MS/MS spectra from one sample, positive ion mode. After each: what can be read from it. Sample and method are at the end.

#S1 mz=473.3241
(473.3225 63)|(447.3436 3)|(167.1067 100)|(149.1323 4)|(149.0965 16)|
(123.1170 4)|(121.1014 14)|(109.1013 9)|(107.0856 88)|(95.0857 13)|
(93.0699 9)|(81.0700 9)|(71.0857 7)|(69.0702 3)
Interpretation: Ion formula probably C27H46NaO5+. Retention time: 446 s.
Fragment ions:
71.0857 C5H11+
81.0700 C6H9+
93.0699 C7H9+
95.0857 C7H11+
107.0856 C8H11+
109.1013 C8H13+
123.1170 C9H15+
149.0965 C10H13O+
167.1067 C10H15O2+
473.3225 precursor

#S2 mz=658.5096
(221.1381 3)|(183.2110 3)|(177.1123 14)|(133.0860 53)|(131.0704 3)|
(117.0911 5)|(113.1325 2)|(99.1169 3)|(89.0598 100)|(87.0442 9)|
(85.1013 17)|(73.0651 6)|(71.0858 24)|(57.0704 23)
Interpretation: [M+NH4]+ of C33H68O11; a weak lead is C13-Alcohol-10-ethoxylate, CCCCCCCCCCCCCOCCOCCOCCOCCOCCOCCOCCOCCOCCOCCO or something close to it. Class: Organooxygen compounds. Retention time: 446 s.
Fragment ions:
57.0704 C4H9+
71.0858 C5H11+
73.0651 C4H9O+
85.1013 C6H13+
87.0442 C4H7O2+
89.0598 C4H9O2+
117.0911 C6H13O2+
133.0860 C6H13O3+
177.1123 C8H17O4+
Candidates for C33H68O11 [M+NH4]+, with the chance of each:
C13-Alcohol-10-ethoxylate, CCCCCCCCCCCCCOCCOCCOCCOCCOCCOCCOCCOCCOCCOCCO 38%
CC(C)CCCCCCCCCCOCCOCCOCCOCCOCCOCCOCCOCCOCCOCCO 4%
not listed 58%

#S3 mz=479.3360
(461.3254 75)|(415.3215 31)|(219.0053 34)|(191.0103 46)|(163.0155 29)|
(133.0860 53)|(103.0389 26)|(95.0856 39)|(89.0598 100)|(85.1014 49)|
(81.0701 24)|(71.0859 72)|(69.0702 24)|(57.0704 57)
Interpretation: Composition C28H47O6+; not identified further. This scan alone may not settle the call. Retention time: 447 s.
Fragment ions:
57.0704 C4H9+
69.0702 C5H9+
71.0859 C5H11+
81.0701 C6H9+
85.1014 C6H13+
95.0856 C7H11+
103.0389 C4H7O3+
415.3215 C27H43O3+
461.3254 C28H45O5+

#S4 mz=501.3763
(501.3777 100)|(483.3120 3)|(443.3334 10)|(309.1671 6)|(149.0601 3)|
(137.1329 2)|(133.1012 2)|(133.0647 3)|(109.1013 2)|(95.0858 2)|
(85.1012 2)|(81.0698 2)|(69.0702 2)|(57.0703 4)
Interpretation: [M+Na]+ of C26H54O7; a weak lead is 3,6,9,12,15,18-Hexaoxadotriacontan-1-ol, CCCCCCCCCCCCCCOCCOCCOCCOCCOCCOCCO or something close to it. Class: Organooxygen compounds. Another ion of the same compound would help confirm this. Retention time: 447 s.
Fragment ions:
57.0703 C4H9+
69.0702 C5H9+
81.0698 C6H9+
85.1012 C6H13+
95.0858 C7H11+
109.1013 C8H13+
133.0647 C9H9O+
133.1012 C10H13+
137.1329 C10H17+
149.0601 C9H9O2+
443.3334 C23H48NaO6+
501.3777 precursor

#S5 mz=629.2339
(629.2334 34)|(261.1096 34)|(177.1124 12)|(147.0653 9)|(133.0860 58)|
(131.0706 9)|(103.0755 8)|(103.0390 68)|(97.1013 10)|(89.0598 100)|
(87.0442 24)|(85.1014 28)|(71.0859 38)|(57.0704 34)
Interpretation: Low-mass fragments fit 133.0860 C6H13O3+, 131.0706 C6H11O3+, 103.0755 C5H11O2+, 103.0390 C4H7O3+, 97.1013 C7H13+, 89.0598 C4H9O2+, 87.0442 C4H7O2+, 85.1014 C6H13+, 71.0859 C5H11+, 57.0704 C4H9+. Formula candidates: C34H38NaO10+ (score 0.14, explains 97%). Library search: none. Retention time: 447 s.

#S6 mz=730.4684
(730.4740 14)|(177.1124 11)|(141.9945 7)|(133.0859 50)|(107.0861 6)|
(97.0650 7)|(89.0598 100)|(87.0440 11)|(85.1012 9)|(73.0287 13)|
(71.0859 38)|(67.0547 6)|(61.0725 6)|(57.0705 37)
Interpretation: Low-mass fragments fit 133.0859 C6H13O3+, 107.0861 C8H11+, 97.0650 C6H9O+, 89.0598 C4H9O2+, 87.0440 C4H7O2+, 85.1012 C6H13+, 73.0287 C3H5O2+, 71.0859 C5H11+, 67.0547 C5H7+, 57.0705 C4H9+. Formula: undetermined. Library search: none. Retention time: 449 s.

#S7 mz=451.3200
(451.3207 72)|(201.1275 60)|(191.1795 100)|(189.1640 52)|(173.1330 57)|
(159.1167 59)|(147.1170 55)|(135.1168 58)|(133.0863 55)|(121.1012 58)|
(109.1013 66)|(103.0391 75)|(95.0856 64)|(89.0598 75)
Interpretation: Ion formula probably C28H44NaO3+. Another ion of the same compound would help confirm this. Retention time: 449 s.
Fragment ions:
95.0856 C7H11+
103.0391 C4H7O3+
109.1013 C8H13+
135.1168 C10H15+
147.1170 C11H15+
159.1167 C12H15+
173.1330 C13H17+
189.1640 C14H21+
191.1795 C14H23+
201.1275 C14H17O+
451.3207 precursor

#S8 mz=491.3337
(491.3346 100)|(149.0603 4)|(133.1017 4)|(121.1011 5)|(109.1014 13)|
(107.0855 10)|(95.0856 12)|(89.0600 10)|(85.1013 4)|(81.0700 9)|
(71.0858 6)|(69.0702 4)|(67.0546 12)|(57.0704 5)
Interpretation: Ion formula probably C27H48NaO6+. Another ion of the same compound would help confirm this. Retention time: 450 s.
Fragment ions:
57.0704 C4H9+
67.0546 C5H7+
69.0702 C5H9+
71.0858 C5H11+
81.0700 C6H9+
85.1013 C6H13+
95.0856 C7H11+
107.0855 C8H11+
109.1014 C8H13+
133.1017 C10H13+
149.0603 C9H9O2+
491.3346 precursor

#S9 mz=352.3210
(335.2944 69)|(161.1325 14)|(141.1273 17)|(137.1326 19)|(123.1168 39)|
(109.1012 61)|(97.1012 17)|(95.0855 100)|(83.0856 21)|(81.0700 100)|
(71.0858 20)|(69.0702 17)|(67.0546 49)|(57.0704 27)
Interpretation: A weak lead: FA 22:3, C22H38O2, [M+NH4]+. Retention time: 450 s.
Fragment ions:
57.0704 C4H9+
67.0546 C5H7+
69.0702 C5H9+
71.0858 C5H11+
81.0700 C6H9+
83.0856 C6H11+
95.0855 C7H11+
97.1012 C7H13+
109.1012 C8H13+
123.1168 C9H15+
137.1326 C10H17+
141.1273 C9H17O+
161.1325 C12H17+
335.2944 C22H39O2+

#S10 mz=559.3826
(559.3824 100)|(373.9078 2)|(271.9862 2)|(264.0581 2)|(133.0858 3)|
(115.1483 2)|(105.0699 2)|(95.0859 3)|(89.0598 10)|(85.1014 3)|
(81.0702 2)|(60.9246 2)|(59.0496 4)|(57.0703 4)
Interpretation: Ion formula probably C28H56NaO9+. Another ion of the same compound would help confirm this. Retention time: 451 s.
Fragment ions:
57.0703 C4H9+
59.0496 C3H7O+
81.0702 C6H9+
85.1014 C6H13+
89.0598 C4H9O2+
95.0859 C7H11+
105.0699 C8H9+
115.1483 C8H19+
133.0858 C6H13O3+
559.3824 precursor

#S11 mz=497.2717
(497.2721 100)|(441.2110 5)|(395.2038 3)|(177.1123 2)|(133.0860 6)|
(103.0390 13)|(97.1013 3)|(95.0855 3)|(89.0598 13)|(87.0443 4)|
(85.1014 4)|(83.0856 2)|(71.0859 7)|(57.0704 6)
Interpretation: Ion C24H42NaO9+, likely [M+Na]+ of C24H42O9; structure open. This scan alone may not settle the call. Retention time: 451 s.
Fragment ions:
57.0704 C4H9+
71.0859 C5H11+
83.0856 C6H11+
85.1014 C6H13+
87.0443 C4H7O2+
89.0598 C4H9O2+
95.0855 C7H11+
97.1013 C7H13+
103.0390 C4H7O3+
133.0860 C6H13O3+
177.1123 C8H17O4+
395.2038 C19H32NaO7+
441.2110 C20H34NaO9+
497.2721 precursor

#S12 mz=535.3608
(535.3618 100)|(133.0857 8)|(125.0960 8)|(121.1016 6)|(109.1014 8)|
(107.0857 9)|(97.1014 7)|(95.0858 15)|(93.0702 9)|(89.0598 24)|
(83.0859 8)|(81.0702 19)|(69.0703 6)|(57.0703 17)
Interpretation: Low-mass fragments fit 125.0960 C8H13O+, 109.1014 C8H13+, 107.0857 C8H11+, 97.1014 C7H13+, 95.0858 C7H11+, 93.0702 C7H9+, 89.0598 C4H9O2+, 83.0859 C6H11+, 81.0702 C6H9+, 69.0703 C5H9+, 57.0703 C4H9+. Formula candidates: C31H51O7+ (score 0.22, explains 92%). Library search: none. Retention time: 451 s.

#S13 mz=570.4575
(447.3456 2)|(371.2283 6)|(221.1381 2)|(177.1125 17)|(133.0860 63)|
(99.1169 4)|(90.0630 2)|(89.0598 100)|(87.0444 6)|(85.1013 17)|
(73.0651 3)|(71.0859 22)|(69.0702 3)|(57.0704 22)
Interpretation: [M+NH4]+ of C29H60O9; a weak lead is CCCCCCCCCCCCCOCCOCCOCCOCCOCCOCCOCCOCCO or something close to it. Retention time: 452 s.
Fragment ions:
57.0704 C4H9+
71.0859 C5H11+
85.1013 C6H13+
87.0444 C4H7O2+
89.0598 C4H9O2+
133.0860 C6H13O3+
177.1125 C8H17O4+
371.2283 C16H35O9+
Candidates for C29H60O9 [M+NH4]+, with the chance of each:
CCCCCCCCCCCCCOCCOCCOCCOCCOCCOCCOCCOCCO 41%
CC(C)CCCCCCCCCCOCCOCCOCCOCCOCCOCCOCCOCCO 10%
not listed 49%

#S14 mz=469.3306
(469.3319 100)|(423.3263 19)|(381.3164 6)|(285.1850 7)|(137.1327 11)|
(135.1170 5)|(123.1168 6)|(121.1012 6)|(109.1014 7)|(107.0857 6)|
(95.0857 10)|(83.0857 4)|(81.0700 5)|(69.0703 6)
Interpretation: Composition C30H45O4+; not identified further. This scan alone may not settle the call. Retention time: 453 s.
Fragment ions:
69.0703 C5H9+
81.0700 C6H9+
83.0857 C6H11+
95.0857 C7H11+
107.0857 C8H11+
109.1014 C8H13+
123.1168 C9H15+
135.1170 C10H15+
137.1327 C10H17+
285.1850 C19H25O2+
381.3164 C27H41O+
423.3263 C29H43O2+
469.3319 precursor

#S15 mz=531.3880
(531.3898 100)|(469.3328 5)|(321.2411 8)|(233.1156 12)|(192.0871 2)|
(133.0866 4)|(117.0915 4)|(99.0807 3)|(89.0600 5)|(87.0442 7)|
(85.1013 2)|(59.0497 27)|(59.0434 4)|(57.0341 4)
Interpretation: Ion formula probably C27H56NaO8+. Another ion of the same compound would help confirm this. Retention time: 454 s.
Fragment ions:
57.0341 C3H5O+
59.0497 C3H7O+
85.1013 C6H13+
87.0442 C4H7O2+
99.0807 C6H11O+
117.0915 C6H13O2+
531.3898 precursor

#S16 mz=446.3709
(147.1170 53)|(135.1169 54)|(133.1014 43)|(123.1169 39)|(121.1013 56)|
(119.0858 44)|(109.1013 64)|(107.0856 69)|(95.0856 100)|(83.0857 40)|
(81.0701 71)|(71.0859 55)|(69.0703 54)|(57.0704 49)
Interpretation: Ion formula probably C29H49O3+. The selected precursor is its M+1 isotope peak. Retention time: 454 s.

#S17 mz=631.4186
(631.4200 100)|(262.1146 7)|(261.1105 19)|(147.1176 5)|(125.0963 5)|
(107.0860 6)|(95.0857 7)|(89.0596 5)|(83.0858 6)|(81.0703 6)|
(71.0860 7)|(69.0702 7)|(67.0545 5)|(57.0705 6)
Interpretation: Low-mass fragments fit 147.1176 C11H15+, 125.0963 C8H13O+, 107.0860 C8H11+, 95.0857 C7H11+, 89.0596 C4H9O2+, 83.0858 C6H11+, 81.0703 C6H9+, 71.0860 C5H11+, 69.0702 C5H9+, 67.0545 C5H7+, 57.0705 C4H9+. Formula: undetermined. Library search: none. Retention time: 454 s.

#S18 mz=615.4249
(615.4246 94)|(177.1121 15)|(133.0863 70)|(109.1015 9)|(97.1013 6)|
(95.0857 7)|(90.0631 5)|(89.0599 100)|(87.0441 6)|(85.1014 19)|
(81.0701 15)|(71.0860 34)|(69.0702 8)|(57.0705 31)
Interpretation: Ion C35H60NaO7+, likely [M+Na]+ of C35H60O7; structure open. Retention time: 454 s.
Fragment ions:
57.0705 C4H9+
69.0702 C5H9+
71.0860 C5H11+
81.0701 C6H9+
85.1014 C6H13+
87.0441 C4H7O2+
95.0857 C7H11+
97.1013 C7H13+
109.1015 C8H13+
615.4246 precursor

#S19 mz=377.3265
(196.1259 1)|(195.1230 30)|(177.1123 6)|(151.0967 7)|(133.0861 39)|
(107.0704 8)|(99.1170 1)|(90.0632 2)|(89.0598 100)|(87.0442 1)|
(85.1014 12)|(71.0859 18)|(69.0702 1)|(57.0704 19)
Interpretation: [M+H]+ of C21H44O5; a weak lead is 2-[2-[2-(2-tridecoxyethoxy)ethoxy]ethoxy]ethanol, CCCCCCCCCCCCCOCCOCCOCCOCCO or something close to it. Class: Organooxygen compounds. Retention time: 456 s.
Fragment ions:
57.0704 C4H9+
71.0859 C5H11+
85.1014 C6H13+
107.0704 C4H11O3+
151.0967 C6H15O4+
195.1230 C8H19O5+
Candidates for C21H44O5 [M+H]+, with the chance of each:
2-[2-[2-(2-tridecoxyethoxy)ethoxy]ethoxy]ethanol, CCCCCCCCCCCCCOCCOCCOCCOCCO 58%
not listed 42%

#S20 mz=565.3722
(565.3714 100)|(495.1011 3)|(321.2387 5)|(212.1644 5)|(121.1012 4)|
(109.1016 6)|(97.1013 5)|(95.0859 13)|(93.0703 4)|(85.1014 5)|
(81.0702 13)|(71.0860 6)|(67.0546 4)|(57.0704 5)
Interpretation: Ion formula probably C32H53O8+. This scan alone may not settle the call. Retention time: 456 s.
Fragment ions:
57.0704 C4H9+
67.0546 C5H7+
71.0860 C5H11+
81.0702 C6H9+
85.1014 C6H13+
93.0703 C7H9+
95.0859 C7H11+
97.1013 C7H13+
109.1016 C8H13+
565.3714 precursor

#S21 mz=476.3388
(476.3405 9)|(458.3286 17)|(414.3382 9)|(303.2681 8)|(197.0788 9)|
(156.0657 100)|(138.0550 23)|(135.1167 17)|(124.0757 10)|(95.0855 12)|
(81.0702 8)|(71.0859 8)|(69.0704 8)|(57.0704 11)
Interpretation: Mass differences fit H2O to 458.3286. Formula candidates: C28H46NO5+ (score 0.84, explains 92%). If C28H46NO5+: fragments: 458.3286 C28H44NO4+, 414.3382 C27H44NO2+, 303.2681 C21H35O+, 156.0657 C7H10NO3+, 138.0550 C7H8NO2+, 135.1167 C10H15+, 124.0757 C7H10NO+, 95.0855 C7H11+, 81.0702 C6H9+, 71.0859 C5H11+, 69.0704 C5H9+, 57.0704 C4H9+. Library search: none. Retention time: 457 s.

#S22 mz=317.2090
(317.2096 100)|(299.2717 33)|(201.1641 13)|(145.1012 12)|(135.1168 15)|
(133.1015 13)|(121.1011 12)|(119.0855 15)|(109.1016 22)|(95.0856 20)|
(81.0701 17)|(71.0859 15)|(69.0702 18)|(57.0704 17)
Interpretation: Low-mass fragments fit 135.1168 C10H15+, 133.1015 C10H13+, 119.0855 C9H11+, 109.1016 C8H13+, 95.0856 C7H11+, 81.0701 C6H9+, 71.0859 C5H11+, 69.0702 C5H9+, 57.0704 C4H9+. Formula: undetermined. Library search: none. Retention time: 457 s.

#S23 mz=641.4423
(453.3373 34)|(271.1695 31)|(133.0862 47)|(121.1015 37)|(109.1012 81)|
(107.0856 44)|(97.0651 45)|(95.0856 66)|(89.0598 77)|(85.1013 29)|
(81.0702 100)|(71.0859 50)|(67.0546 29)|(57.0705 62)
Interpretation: Ion formula probably C39H61O7+. Retention time: 458 s.
Fragment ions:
57.0705 C4H9+
67.0546 C5H7+
71.0859 C5H11+
81.0702 C6H9+
85.1013 C6H13+
95.0856 C7H11+
97.0651 C6H9O+
107.0856 C8H11+
109.1012 C8H13+
271.1695 C18H23O2+
453.3373 C30H45O3+

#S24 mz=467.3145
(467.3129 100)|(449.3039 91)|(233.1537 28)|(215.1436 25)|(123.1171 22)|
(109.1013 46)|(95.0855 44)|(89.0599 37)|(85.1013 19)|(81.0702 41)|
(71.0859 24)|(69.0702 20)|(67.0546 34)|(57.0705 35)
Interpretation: Ion formula probably C28H44NaO4+. Retention time: 458 s.
Fragment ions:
57.0705 C4H9+
67.0546 C5H7+
69.0702 C5H9+
71.0859 C5H11+
81.0702 C6H9+
85.1013 C6H13+
95.0855 C7H11+
109.1013 C8H13+
123.1171 C9H15+
215.1436 C15H19O+
233.1537 C15H21O2+
449.3039 C28H42NaO3+
467.3129 precursor

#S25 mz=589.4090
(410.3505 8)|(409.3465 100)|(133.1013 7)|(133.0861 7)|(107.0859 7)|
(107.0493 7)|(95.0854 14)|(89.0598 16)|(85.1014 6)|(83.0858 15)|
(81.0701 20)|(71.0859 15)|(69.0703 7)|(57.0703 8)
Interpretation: [M+H]+ of C35H56O7; a weak lead is CCC(C=CC(C)C1CCC2C3C(=O)C=C4CC(OC5OC(CO)C(O)C(O)C5O)CCC4(C)C3CCC12C)C(C)C or something close to it. Class: Steroids and steroid derivatives. Retention time: 459 s.
Fragment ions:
57.0703 C4H9+
69.0703 C5H9+
71.0859 C5H11+
81.0701 C6H9+
83.0858 C6H11+
85.1014 C6H13+
95.0854 C7H11+
107.0493 C7H7O+
107.0859 C8H11+
133.1013 C10H13+
409.3465 C29H45O+
Candidates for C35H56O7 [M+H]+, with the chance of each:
CCC(C=CC(C)C1CCC2C3C(=O)C=C4CC(OC5OC(CO)C(O)C(O)C5O)CCC4(C)C3CCC12C)C(C)C 40%
COC12CC=C3C(=CCC4(C)C3CCC4C(C)C=CC(C)C(C)C)C1(C)CCC(OC1OC(CO)C(O)C(O)C1O)C2 5%
not listed 55%

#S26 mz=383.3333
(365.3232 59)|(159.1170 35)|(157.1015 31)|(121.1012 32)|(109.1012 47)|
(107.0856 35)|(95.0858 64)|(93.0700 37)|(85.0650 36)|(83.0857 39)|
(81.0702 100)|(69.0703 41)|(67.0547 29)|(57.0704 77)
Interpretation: Mass differences fit H2O to 365.3232. Formula candidates: C24H47OS+ (score 0.52, explains 100%). If C24H47OS+: peaks explained: 365.3232 C24H45S+, 109.1012 C8H13+, 107.0856 C8H11+, 95.0858 C7H11+, 93.0700 C7H9+, 85.0650 C5H9O+, 83.0857 C6H11+, 81.0702 C6H9+, 69.0703 C5H9+, 67.0547 C5H7+, 57.0704 C4H9+. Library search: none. Retention time: 460 s.

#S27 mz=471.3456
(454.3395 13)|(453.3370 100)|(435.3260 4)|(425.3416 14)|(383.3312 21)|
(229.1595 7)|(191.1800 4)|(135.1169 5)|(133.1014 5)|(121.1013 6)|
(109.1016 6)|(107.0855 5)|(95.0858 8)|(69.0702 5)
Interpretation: Ion formula probably C30H47O4+. This scan alone may not settle the call. Retention time: 462 s.
Fragment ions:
69.0702 C5H9+
95.0858 C7H11+
107.0855 C8H11+
109.1016 C8H13+
133.1014 C10H13+
135.1169 C10H15+
191.1800 C14H23+
229.1595 C16H21O+
383.3312 C27H43O+
425.3416 C29H45O2+
435.3260 C30H43O2+
453.3370 C30H45O3+

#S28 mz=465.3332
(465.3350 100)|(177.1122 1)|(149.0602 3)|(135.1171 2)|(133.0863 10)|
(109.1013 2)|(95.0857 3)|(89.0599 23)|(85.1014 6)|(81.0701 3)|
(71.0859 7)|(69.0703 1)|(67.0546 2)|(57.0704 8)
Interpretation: Ion formula probably C29H46NaO3+. This scan alone may not settle the call. Retention time: 462 s.
Fragment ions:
57.0704 C4H9+
67.0546 C5H7+
69.0703 C5H9+
71.0859 C5H11+
81.0701 C6H9+
85.1014 C6H13+
95.0857 C7H11+
109.1013 C8H13+
135.1171 C10H15+
149.0602 C9H9O2+
465.3350 precursor
Candidates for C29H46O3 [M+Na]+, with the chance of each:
Testosterone decanoate, CCCCCCCCCC(=O)OC1CCC2C3CCC4=CC(=O)CCC4(C)C3CCC12C 6%
CC(=O)Oc1cc(C)c2c(c1)C=CC(C)(CCCC(C)CCCC(C)CCCC(C)C)O2 3%
Nandrolone undecanoate, CCCCCCCCCCC(=O)OC1CCC2C3CCC4=CC(=O)CCC4C3CCC12C 3%
not listed 88%

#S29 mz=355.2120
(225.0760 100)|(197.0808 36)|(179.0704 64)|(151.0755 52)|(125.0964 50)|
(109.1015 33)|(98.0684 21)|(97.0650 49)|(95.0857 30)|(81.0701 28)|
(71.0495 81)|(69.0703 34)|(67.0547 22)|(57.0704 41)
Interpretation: Ion C19H31O6+, likely [M+H]+ of C19H30O6; structure open. Retention time: 462 s.
Fragment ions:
57.0704 C4H9+
67.0547 C5H7+
69.0703 C5H9+
71.0495 C4H7O+
81.0701 C6H9+
95.0857 C7H11+
97.0650 C6H9O+
109.1015 C8H13+
125.0964 C8H13O+
151.0755 C9H11O2+
179.0704 C10H11O3+
197.0808 C10H13O4+
225.0760 C11H13O5+

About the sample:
Acquired on: Q Exactive
Run type: blank
Method: C18 RP-UHPLC Q Exactive positive
Title: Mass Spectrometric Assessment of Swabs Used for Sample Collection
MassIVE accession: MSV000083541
